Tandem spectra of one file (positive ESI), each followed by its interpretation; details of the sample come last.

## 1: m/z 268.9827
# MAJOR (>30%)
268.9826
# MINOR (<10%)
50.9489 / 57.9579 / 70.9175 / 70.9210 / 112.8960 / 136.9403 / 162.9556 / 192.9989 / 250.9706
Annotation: Likely inorganic or metal-containing ion. Collision energy 27.5.

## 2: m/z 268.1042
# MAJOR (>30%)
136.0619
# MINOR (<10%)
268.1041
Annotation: Tentatively Adenosine, Nc1ncnc2c1ncn2C1OC(CO)C(O)C1O or a related isomer (C10H13N5O4, [M+H]+). Collision energy 27.5.
Peak formulas, by exact mass: 136.0619 C5H6N5+ loss of C5H8O4; 268.1041 C10H14N5O4+ precursor
Ranked candidates for C10H13N5O4 [M+H]+: 2-(hydroxymethyl)-5-(2-imino-1H-purin-9-yl)oxolane-3,4-diol, N=c1nc2c(c[nH]1)ncn2C1OC(CO)C(O)C1O 20%; 2-(6-aminopurin-9-yl)-5-methoxyoxolane-3,4-diol, COC1OC(n2cnc3c(N)ncnc32)C(O)C1O 9%; Adenosine, Nc1ncnc2c1ncn2C1OC(CO)C(O)C1O 8%; something else 63%

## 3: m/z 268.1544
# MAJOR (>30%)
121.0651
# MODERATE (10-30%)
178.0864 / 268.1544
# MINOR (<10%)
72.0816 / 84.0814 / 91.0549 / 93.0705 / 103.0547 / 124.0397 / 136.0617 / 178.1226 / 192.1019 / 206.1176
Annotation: Likely formula C14H21NO4 ([M+H]+, ion C14H22NO4+). Collision energy 27.5.
Peak formulas, by exact mass: 72.0816 C4H10N+ loss of C10H12O4; 91.0549 C7H7+ loss of C7H15NO4; 93.0705 C7H9+ loss of C7H13NO4; 103.0547 C8H7+ loss of C6H15NO4; 121.0651 C8H9O+ loss of C6H13NO3; 124.0397 C6H6NO2+ loss of C8H16O2; 136.0617 C4H10NO4+ loss of C10H12; 178.0864 C10H12NO2+ loss of C4H10O2; 178.1226 C11H16NO+ loss of C3H6O3; 206.1176 C12H16NO2+ loss of C2H6O2; 268.1544 C14H22NO4+ precursor

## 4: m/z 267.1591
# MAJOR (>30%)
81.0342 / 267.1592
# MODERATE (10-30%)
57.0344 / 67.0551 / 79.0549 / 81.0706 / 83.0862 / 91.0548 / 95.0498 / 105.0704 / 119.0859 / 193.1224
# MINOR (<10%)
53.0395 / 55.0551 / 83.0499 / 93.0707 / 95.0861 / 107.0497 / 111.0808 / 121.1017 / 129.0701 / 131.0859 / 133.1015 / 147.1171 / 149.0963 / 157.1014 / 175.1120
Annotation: Likely formula C15H22O4 ([M+H]+, ion C15H23O4+). Collision energy 27.5.
Peak formulas, by exact mass: 55.0551 C4H7+; 57.0344 C3H5O+; 67.0551 C5H7+; 79.0549 C6H7+ loss of C9H16O4; 81.0342 C5H5O+ loss of C10H18O3; 81.0706 C6H9+ loss of C9H14O4; 83.0499 C5H7O+ loss of C10H16O3; 83.0862 C6H11+ loss of C9H12O4; 91.0548 C7H7+ loss of C8H16O4; 93.0707 C7H9+ loss of C8H14O4; 95.0498 C6H7O+ loss of C9H16O3; 95.0861 C7H11+ loss of C8H12O4; 105.0704 C8H9+ loss of C7H14O4; 107.0497 C7H7O+ loss of C8H16O3; 111.0808 C7H11O+ loss of C8H12O3; 119.0859 C9H11+ loss of C6H12O4; 121.1017 C9H13+ loss of C6H10O4; 129.0701 C10H9+ loss of C5H14O4; 131.0859 C10H11+ loss of C5H12O4; 147.1171 C11H15+ loss of C4H8O4; 157.1014 C12H13+ loss of C3H10O4; 175.1120 C12H15O+ loss of C3H8O3; 193.1224 C12H17O2+ loss of C3H6O2; 267.1592 C15H23O4+ precursor
Ranked candidates for C15H22O4 [M+H]+: O=C(CCCCCCCc1ccco1)OCC1CO1 (in silico) 14%; something else 86%

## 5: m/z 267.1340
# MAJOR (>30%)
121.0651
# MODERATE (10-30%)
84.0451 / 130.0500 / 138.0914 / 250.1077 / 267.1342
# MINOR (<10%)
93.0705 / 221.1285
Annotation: [M+H]+ of C13H18N2O4, probably gamma-glutamyltyramine, NC(CCC(=O)NCCc1ccc(O)cc1)C(=O)O. Collision energy 27.5.
Peak formulas, by exact mass: 84.0451 C4H6NO+ loss of C9H13NO3; 93.0705 C7H9+ loss of C6H10N2O4; 121.0651 C8H9O+ (piece *CCc1ccc(O)cc1); 130.0500 C5H8NO3+ (piece *C(=O)CCC(N)C(=O)O); 138.0914 C8H12NO+ (piece *NCCc1ccc(O)cc1); 221.1285 C12H17N2O2+ loss of CH2O2; 250.1077 C13H16NO4+ loss of NH3; 267.1342 C13H19N2O4+ precursor
Ranked candidates for C13H18N2O4 [M+H]+: gamma-glutamyltyramine, NC(CCC(=O)NCCc1ccc(O)cc1)C(=O)O 72%; NC(=O)CCC(NCCc1ccc(O)cc1)C(=O)O 3%; something else 25%

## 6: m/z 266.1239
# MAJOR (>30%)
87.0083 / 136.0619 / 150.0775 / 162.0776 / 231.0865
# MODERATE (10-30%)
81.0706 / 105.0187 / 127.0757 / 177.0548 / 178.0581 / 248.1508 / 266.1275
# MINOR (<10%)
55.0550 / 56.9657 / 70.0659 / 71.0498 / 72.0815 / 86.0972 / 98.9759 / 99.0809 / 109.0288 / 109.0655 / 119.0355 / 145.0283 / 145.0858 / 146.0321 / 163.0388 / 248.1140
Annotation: Neutral losses: H2O + NH3 to 231.0865. Fragments with one fitting formula: 162.0776 C7H8N5+, 150.0775 C6H8N5+, 136.0619 C5H6N5+, 127.0757 C7H11O2+, 105.0187 C3H5O4+, 87.0083 C3H3O3+. No confident formula. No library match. Collision energy 27.5.

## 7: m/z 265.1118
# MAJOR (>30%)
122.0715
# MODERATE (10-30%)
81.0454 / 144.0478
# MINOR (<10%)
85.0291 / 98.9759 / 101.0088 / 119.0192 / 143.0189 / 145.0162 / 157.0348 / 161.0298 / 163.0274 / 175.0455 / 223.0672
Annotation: Best ion formula, uncertain: C12H17N4OS+. This spectrum alone may not be enough to confirm it. Collision energy 27.5.
Peak formulas, by exact mass: 81.0454 C4H5N2+ loss of C8H12N2OS; 122.0715 C6H8N3+ loss of C6H9NOS; 144.0478 C6H10NOS+ loss of C6H7N3

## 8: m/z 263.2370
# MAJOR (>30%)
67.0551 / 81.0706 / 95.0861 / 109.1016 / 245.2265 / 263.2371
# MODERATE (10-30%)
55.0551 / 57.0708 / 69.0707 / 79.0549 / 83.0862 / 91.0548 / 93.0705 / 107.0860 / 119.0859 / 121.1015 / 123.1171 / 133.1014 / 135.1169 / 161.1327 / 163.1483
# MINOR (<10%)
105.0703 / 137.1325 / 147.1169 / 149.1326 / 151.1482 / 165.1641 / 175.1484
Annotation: Ion formula C18H31O+; adduct and structure open. Collision energy 27.5.
Peak formulas, by exact mass: 55.0551 C4H7+; 57.0708 C4H9+; 67.0551 C5H7+ loss of C13H24O; 69.0707 C5H9+ loss of C13H22O; 79.0549 C6H7+ loss of C12H24O; 81.0706 C6H9+ loss of C12H22O; 83.0862 C6H11+ loss of C12H20O; 91.0548 C7H7+ loss of C11H24O; 93.0705 C7H9+ loss of C11H22O; 95.0861 C7H11+ loss of C11H20O; 105.0703 C8H9+ loss of C10H22O; 107.0860 C8H11+ loss of C10H20O; 109.1016 C8H13+ loss of C10H18O; 119.0859 C9H11+ loss of C9H20O; 121.1015 C9H13+ loss of C9H18O; 123.1171 C9H15+ loss of C9H16O; 133.1014 C10H13+ loss of C8H18O; 135.1169 C10H15+ loss of C8H16O; 137.1325 C10H17+ loss of C8H14O; 147.1169 C11H15+ loss of C7H16O; 149.1326 C11H17+ loss of C7H14O; 151.1482 C11H19+ loss of C7H12O; 161.1327 C12H17+ loss of C6H14O; 163.1483 C12H19+ loss of C6H12O; 165.1641 C12H21+ loss of C6H10O; 175.1484 C13H19+ loss of C5H12O; 245.2265 C18H29+ loss of H2O; 263.2371 C18H31O+ precursor

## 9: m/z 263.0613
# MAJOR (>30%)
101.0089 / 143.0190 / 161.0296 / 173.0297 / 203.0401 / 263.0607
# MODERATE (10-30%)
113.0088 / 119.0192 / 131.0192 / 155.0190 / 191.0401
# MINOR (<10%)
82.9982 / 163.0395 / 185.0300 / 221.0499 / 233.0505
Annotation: Neutral losses: C2H4O2 to 203.0401, C5H8O4 to 131.0192, C6H10O5 to 101.0089. No confident formula. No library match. Collision energy 27.5.

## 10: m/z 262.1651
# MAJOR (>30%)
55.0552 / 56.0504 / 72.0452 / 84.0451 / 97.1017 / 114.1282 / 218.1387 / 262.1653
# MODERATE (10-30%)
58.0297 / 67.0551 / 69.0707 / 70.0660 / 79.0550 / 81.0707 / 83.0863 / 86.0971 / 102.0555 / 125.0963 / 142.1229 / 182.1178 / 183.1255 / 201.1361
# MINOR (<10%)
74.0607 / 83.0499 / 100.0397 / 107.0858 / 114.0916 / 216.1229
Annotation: Best ion formula, uncertain: C12H24NO5+. Collision energy 27.5.
Peak formulas, by exact mass: 55.0552 C4H7+; 56.0504 C3H6N+; 58.0297 C2H4NO+; 67.0551 C5H7+ loss of C7H17NO5; 69.0707 C5H9+ loss of C7H15NO5; 70.0660 C4H8N+ loss of C8H16O5; 72.0452 C3H6NO+ loss of C9H18O4; 74.0607 C3H8NO+ loss of C9H16O4; 79.0550 C6H7+ loss of C6H17NO5; 81.0707 C6H9+ loss of C6H15NO5; 83.0499 C5H7O+ loss of C7H17NO4; 83.0863 C6H11+ loss of C6H13NO5; 84.0451 C4H6NO+ loss of C8H18O4; 86.0971 C5H12N+ loss of C7H12O5; 97.1017 C7H13+ loss of C5H11NO5; 100.0397 C4H6NO2+ loss of C8H18O3; 102.0555 C4H8NO2+ loss of C8H16O3; 107.0858 C8H11+ loss of C4H13NO5; 114.0916 C6H12NO+ loss of C6H12O4; 114.1282 C7H16N+ loss of C5H8O5; 125.0963 C8H13O+ loss of C4H11NO4; 142.1229 C8H16NO+ loss of C4H8O4; 182.1178 C10H16NO2+ loss of C2H8O3; 216.1229 C10H18NO4+ loss of C2H6O; 218.1387 C10H20NO4+ loss of C2H4O; 262.1653 C12H24NO5+ precursor

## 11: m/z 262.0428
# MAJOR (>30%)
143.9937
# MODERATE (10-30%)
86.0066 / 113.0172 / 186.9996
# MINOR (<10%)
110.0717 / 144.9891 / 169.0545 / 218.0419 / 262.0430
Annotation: Candidate ion formulas, none certain: C7H12N5O2S2+ (score 0.55, explains 86%). The first would be C7H11N5O2S2 as [M+H]+. Assuming C7H12N5O2S2+: peaks explained: 186.9996 C6H7N2OS2+, 169.0545 C6H9N4S+, 143.9937 C5H6NS2+, 113.0172 C4H5N2S+, 110.0717 C5H8N3+, 86.0066 C3H4NS+. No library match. Collision energy 27.5.

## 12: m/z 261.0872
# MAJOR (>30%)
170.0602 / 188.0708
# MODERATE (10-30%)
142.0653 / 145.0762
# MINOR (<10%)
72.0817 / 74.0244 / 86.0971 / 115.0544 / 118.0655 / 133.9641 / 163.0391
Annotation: [M+H]+ of C13H12N2O4, probably O=C(O)C1Cc2c([nH]c3ccccc23)C(C(=O)O)N1. Collision energy 27.5.
Peak formulas, by exact mass: 74.0244 C2H4NO2+ loss of C11H9NO2; 115.0544 C9H7+ loss of C4H6N2O4; 118.0655 C8H8N+ loss of C5H5NO4; 142.0653 C10H8N+ loss of C3H5NO4; 145.0762 C9H9N2+ loss of C4H4O4; 163.0391 C9H7O3+ loss of C4H6N2O; 170.0602 C11H8NO+ loss of C2H5NO3; 188.0708 C11H10NO2+ loss of C2H3NO2
Ranked candidates for C13H12N2O4 [M+H]+: O=C(O)C1Cc2c([nH]c3ccccc23)C(C(=O)O)N1 71%; something else 29%

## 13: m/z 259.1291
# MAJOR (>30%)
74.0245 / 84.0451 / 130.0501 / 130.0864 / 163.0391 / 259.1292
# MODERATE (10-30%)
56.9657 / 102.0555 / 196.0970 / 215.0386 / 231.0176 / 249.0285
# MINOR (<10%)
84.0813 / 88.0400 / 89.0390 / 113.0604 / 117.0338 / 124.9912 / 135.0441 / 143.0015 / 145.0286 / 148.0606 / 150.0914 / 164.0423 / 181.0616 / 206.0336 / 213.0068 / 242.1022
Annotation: Likely formula C11H18N2O5 ([M+H]+, ion C11H19N2O5+). Collision energy 27.5.
Peak formulas, by exact mass: 74.0245 C2H4NO2+ loss of C9H15NO3; 84.0451 C4H6NO+ loss of C7H13NO4; 84.0813 C5H10N+ loss of C6H9NO5; 88.0400 C3H6NO2+ loss of C8H13NO3; 89.0390 C7H5+ loss of C4H14N2O5; 102.0555 C4H8NO2+ loss of C7H11NO3; 113.0604 C6H9O2+ loss of C5H10N2O3; 117.0338 C8H5O+ loss of C3H14N2O4; 130.0501 C5H8NO3+ loss of C6H11NO2; 130.0864 C6H12NO2+ loss of C5H7NO3; 135.0441 C8H7O2+ loss of C3H12N2O3; 145.0286 C9H5O2+ loss of C2H14N2O3; 148.0606 C5H10NO4+ loss of C6H9NO; 150.0914 C9H12NO+ loss of C2H7NO4; 163.0391 C9H7O3+ loss of C2H12N2O2; 181.0616 C8H9N2O3+ loss of C3H10O2; 196.0970 C10H14NO3+ loss of CH5NO2; 242.1022 C11H16NO5+ loss of NH3; 259.1292 C11H19N2O5+ precursor
Ranked candidates for C11H18N2O5 [M+H]+: C=C(C)CC(NC(=O)CCC(N)C(=O)O)C(=O)O (in silico) 12%; something else 88%

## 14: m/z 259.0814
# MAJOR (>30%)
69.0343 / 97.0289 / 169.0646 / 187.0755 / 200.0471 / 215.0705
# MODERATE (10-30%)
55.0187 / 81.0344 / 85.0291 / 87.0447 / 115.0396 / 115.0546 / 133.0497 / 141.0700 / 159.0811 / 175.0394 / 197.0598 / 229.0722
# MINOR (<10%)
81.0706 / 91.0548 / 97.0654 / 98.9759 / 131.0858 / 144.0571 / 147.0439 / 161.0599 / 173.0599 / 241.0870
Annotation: Best ion formula, uncertain: C11H15O7+. Much of the strong signal is not assigned to this ion. Collision energy 27.5.

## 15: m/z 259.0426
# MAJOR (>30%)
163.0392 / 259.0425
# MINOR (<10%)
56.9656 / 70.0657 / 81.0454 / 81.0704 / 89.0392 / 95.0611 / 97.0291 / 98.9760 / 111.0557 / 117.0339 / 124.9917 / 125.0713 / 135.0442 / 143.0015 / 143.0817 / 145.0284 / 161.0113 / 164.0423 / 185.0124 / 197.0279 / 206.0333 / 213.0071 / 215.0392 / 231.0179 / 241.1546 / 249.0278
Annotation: Fragments with one fitting formula: 89.0392 C7H5+, 81.0454 C4H5N2+. Candidate ion formulas, none certain: C14H11O3S+ (score 0.16, explains 34%). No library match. Collision energy 27.5.

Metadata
Study organism: Coffea arabica
Acquired on: Q Exactive
Project: Reference metabolome of Coffea arabica, several tissues, redundant spectra removed
